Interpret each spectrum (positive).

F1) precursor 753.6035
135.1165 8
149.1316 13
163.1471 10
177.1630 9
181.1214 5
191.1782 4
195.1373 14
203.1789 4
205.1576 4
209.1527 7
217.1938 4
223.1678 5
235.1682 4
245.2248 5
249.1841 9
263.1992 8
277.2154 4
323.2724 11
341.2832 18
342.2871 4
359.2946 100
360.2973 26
Composition C48H81O6+; not identified further. RT 9.9 min.

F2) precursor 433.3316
107.0857 3
109.1019 3
113.0587 4
121.1006 3
133.0996 3
135.1165 3
145.0997 6 C11H13+
147.1165 13 C11H15+
159.1157 8 C12H15+
161.1317 18 C12H17+
173.1322 9 C13H17+
199.1464 3
255.2100 100 C19H27+
256.2131 23
257.2178 4
271.2046 3
273.2211 84
274.2235 19
357.2781 7 C24H37O2+
415.3195 19 C27H43O3+
416.3241 4
433.3286 8 C27H45O4+ precursor
Tentatively Barbourgenin, CC1C2C(CC3C4CCC5CC(O)CCC5(C)C4CCC32C)OC12CCC(CO)CO2 or a related isomer (C27H44O4, [M+H]+). RT 9.9 min.

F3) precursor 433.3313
113.0596 3
119.0850 3
133.1003 5 C10H13+
135.1164 3
145.1004 7 C11H13+
147.1157 16 C11H15+
159.1161 11 C12H15+
161.1315 17 C12H17+
173.1318 10 C13H17+
185.1329 3
199.1478 3
255.2101 100 C19H27+
256.2138 24
257.2189 3
273.2209 86 C19H29O+
274.2238 19
285.2547 3
357.2787 6
397.3075 3
415.3189 15 C27H43O3+
416.3210 5
433.3306 7 C27H45O4+ precursor
Tentatively Barbourgenin, CC1C2C(CC3C4CCC5CC(O)CCC5(C)C4CCC32C)OC12CCC(CO)CO2 or a related isomer (C27H44O4, [M+H]+). RT 9.9 min.

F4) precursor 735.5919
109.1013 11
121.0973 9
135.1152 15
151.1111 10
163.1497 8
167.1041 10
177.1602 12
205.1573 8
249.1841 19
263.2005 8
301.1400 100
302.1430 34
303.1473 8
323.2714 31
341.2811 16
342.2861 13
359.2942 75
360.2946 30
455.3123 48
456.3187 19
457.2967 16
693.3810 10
Tentative composition C48H79O5+. A better scan would help confirm this. Much of the strong signal is not assigned to this ion. RT 9.9 min.

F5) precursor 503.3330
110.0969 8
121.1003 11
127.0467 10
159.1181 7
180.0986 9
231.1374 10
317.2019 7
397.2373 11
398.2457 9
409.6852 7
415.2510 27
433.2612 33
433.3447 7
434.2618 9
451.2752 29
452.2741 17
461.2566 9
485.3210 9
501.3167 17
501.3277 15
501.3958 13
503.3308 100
Mass differences fit H2O to 485.3210. Fragments with one fitting formula: 121.1003 C9H13+. Formula: undetermined. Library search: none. RT 10.0 min.

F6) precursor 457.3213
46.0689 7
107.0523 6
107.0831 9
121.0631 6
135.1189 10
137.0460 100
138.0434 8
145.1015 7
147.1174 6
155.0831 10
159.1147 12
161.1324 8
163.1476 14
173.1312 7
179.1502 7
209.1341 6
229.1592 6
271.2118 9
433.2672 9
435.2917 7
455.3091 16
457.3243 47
Fragments with one fitting formula: 173.1312 C13H17+, 163.1476 C12H19+. Formula: undetermined. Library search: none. RT 10.0 min.

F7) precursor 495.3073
98.9834 45 H4O4P+
102.8958 5
109.0987 9
119.0802 5
121.1068 8
128.1067 8
149.1340 5
155.0098 100 C3H8O5P+
161.0910 7
165.0508 7
166.0636 6
173.0169 18
173.1015 6
213.1576 8
229.0492 13
230.0495 6
265.1863 6
292.2442 6
318.3139 8
319.6914 6
339.2186 7
391.2412 6
A weak lead: LPG O-18:2, C24H47O8P, [M+H]+. A better scan would help confirm this. RT 10.1 min.

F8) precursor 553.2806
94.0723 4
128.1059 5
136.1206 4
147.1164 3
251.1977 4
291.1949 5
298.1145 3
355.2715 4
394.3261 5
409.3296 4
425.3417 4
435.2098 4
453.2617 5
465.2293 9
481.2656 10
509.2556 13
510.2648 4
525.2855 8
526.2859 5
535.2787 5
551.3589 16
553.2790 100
Fragments with one fitting formula: 147.1164 C11H15+, 128.1059 C7H14NO+. Formula: undetermined. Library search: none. RT 10.2 min.

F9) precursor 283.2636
91.0535 23 C7H7+
93.0691 37 C7H9+
95.0850 42 C7H11+
97.0644 41 C6H9O+
97.1005 23 C7H13+
105.0695 17 C8H9+
107.0852 85 C8H11+
109.1001 34 C8H13+
111.0794 30 C7H11O+
111.1160 19 C8H15+
121.1003 65 C9H13+
123.1178 29
125.0955 18 C8H13O+
135.1161 100 C10H15+
136.1193 20
139.1109 43 C9H15O+
149.1318 62 C11H17+
153.1282 24
163.1479 53
177.1627 27
191.1772 19
247.2421 25
Ion C18H35O2+, likely [M+H]+ of C18H34O2; structure open. Likely class: Fatty Acyls. RT 10.3 min.

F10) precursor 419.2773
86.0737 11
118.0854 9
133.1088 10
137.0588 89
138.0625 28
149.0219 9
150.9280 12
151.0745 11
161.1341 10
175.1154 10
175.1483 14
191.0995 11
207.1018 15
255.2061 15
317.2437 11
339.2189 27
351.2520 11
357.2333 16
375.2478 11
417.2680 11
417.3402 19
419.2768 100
Fragments with one fitting formula: 118.0854 C5H12NO2+. Formula: undetermined. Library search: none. RT 10.3 min.

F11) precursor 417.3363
127.0605 3
135.1152 3
137.0593 100 C8H9O2+
138.0627 14
139.0618 4
139.0796 3
149.1322 4
161.1335 4
163.0739 10 C10H11O2+
165.0912 6 C10H13O2+
177.0900 11 C11H13O2+
177.1181 3
178.0939 4
204.1074 3
207.1017 7
217.1192 5
306.2348 4
321.2051 5
339.2252 4
341.2325 3
358.2394 3
417.3305 5 C27H45O3+ precursor
Ion C27H45O3+, likely [M+H]+ of C27H44O3; structure open. RT 10.4 min.

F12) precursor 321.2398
91.0545 18 C7H7+
95.0488 54 C6H7O+
105.0694 13 C8H9+
107.0856 12 C8H11+
113.0594 100 C6H9O2+
114.0623 27
117.0699 17 C9H9+
119.0829 25
121.0640 17 C8H9O+
121.0971 16
131.0839 25
133.1006 16 C10H13+
135.1190 14
137.1313 13 C10H17+
143.0836 27
153.0931 21
159.1183 16
175.1465 14 C13H19+
177.1655 12
185.1361 13
269.2205 13
321.2354 15 C18H34NaO3+ precursor
Tentative composition C18H34NaO3+. This ion alone may not settle the call. RT 10.4 min.

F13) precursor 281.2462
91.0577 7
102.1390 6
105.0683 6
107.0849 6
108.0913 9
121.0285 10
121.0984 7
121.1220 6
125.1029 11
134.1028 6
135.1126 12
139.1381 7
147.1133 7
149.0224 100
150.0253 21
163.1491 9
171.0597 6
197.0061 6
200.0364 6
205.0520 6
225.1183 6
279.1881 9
Tentative composition C18H33O2+. A better scan would help confirm this. Much of the strong signal is not assigned to this ion. RT 10.5 min.

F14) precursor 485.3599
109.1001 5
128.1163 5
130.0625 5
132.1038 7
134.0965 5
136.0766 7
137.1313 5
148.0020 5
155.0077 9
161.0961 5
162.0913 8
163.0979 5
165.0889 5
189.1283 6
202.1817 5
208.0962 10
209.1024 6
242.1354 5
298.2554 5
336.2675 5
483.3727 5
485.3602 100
Tentative composition C31H49O4+. A better scan would help confirm this. RT 10.5 min.

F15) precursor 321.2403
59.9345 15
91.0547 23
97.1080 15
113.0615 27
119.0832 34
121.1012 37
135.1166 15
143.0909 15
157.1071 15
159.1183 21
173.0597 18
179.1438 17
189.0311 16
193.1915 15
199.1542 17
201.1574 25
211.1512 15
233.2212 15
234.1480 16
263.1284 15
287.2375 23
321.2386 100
Tentative composition C18H34NaO3+. This ion alone may not settle the call. Much of the strong signal is not assigned to this ion. RT 10.6 min.

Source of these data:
Organisms in the study include: Homo sapiens, Rattus norvegicus
Mass spectrometer: maXis
Preparation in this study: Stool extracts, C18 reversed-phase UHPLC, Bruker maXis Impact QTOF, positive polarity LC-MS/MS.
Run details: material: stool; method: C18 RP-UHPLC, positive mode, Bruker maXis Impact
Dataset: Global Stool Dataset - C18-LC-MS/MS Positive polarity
